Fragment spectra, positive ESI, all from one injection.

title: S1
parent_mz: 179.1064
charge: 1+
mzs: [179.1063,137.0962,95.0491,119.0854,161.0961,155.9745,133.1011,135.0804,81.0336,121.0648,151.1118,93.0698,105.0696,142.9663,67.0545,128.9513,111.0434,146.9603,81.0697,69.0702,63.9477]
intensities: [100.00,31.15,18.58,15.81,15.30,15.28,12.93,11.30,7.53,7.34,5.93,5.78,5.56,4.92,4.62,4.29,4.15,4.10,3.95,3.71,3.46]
Neutral losses: H2O to 161.0961, C2H2O to 137.0962, CH2O2 to 133.1011, C2H4O2 to 119.0854. Ion formula C11H15O2+; adduct and structure open. A better scan would help confirm this. (p = 0.98). Eluted at 739 s.

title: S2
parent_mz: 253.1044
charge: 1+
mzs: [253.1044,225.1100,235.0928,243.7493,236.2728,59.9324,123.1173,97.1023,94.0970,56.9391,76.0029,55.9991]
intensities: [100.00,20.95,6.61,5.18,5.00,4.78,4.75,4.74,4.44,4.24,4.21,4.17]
Neutral losses: CO to 225.1100. Best ion formula, uncertain: C11H18NaO5+. Eluted at 696 s.

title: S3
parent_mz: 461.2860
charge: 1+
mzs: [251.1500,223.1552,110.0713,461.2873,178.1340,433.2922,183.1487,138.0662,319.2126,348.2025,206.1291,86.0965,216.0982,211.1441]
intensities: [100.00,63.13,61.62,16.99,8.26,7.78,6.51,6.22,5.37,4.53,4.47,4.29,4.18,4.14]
Best ion formula, uncertain: C20H43O11+. What was isolated is the M+2 isotope of that ion. Eluted at 567 s.

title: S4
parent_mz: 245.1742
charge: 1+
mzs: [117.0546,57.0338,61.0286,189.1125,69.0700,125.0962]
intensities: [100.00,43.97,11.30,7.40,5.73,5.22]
C13H25O4+; most likely C13H24O4 as [M+H]+. No structure assigned. (p = 0.87). Eluted at 796 s.

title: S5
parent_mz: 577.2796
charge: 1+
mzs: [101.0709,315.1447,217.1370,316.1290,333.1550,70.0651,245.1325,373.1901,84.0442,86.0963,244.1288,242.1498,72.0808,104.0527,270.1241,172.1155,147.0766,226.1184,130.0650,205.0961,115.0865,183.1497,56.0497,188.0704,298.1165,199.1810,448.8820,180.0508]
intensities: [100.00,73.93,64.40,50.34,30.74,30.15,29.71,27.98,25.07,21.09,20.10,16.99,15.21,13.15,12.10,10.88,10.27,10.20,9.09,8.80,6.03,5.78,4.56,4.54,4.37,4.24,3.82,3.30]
C27H41N6O6S+; most likely C27H40N6O6S as [M+H]+. No structure assigned. (p = 0.75). Eluted at 627 s.
Possible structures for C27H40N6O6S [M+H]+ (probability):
- 0.05 CCC(C)C(NC(=O)C(N)CCSC)C(=O)NC(CCC(N)=O)C(=O)NC(Cc1c[nH]c2ccccc12)C(=O)O (in silico)
- 0.05 CSCCC(NC(=O)C(N)CC(C)C)C(=O)NC(CCC(N)=O)C(=O)NC(Cc1c[nH]c2ccccc12)C(=O)O (in silico)
- 0.03 CSCCC(N)C(=O)NC(CC(C)C)C(=O)NC(CCC(N)=O)C(=O)NC(Cc1c[nH]c2ccccc12)C(=O)O (in silico)
- 0.87 something else

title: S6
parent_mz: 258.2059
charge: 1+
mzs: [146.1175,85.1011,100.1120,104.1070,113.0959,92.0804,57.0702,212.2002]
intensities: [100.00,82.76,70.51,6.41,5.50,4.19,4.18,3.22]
[M+H]+ of C14H27NO3; best candidate, uncertain: 2-(heptanoylamino)heptanoic acid, CCCCCCC(=O)NC(CCCCC)C(=O)O. Class: Carboxylic acids and derivatives. (p = 0.58). Eluted at 831 s.
Possible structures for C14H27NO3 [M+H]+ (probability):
- 0.58 2-(heptanoylamino)heptanoic acid, CCCCCCC(=O)NC(CCCCC)C(=O)O
- 0.42 something else

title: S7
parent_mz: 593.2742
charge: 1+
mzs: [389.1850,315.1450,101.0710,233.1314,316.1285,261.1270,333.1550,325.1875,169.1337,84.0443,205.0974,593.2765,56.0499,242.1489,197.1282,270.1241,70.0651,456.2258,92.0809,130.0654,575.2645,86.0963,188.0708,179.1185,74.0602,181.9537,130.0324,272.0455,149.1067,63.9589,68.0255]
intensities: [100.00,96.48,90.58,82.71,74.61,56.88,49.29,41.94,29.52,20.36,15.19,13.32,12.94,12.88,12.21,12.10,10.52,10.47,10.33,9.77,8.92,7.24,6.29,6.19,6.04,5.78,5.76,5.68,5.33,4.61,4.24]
Best ion formula, uncertain: C27H41N6O7S+. (p = 0.79). Eluted at 597 s.

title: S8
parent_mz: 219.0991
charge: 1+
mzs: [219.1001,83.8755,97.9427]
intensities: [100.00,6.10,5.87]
Ion formula C11H16NaO3+; adduct and structure open. This ion alone may not settle the call. Eluted at 738 s.

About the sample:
Sample origin: Homo sapiens
This injection: method: LC-MS/MS positive, data-dependent MS2 setting IE0; material: breast milk
Dataset: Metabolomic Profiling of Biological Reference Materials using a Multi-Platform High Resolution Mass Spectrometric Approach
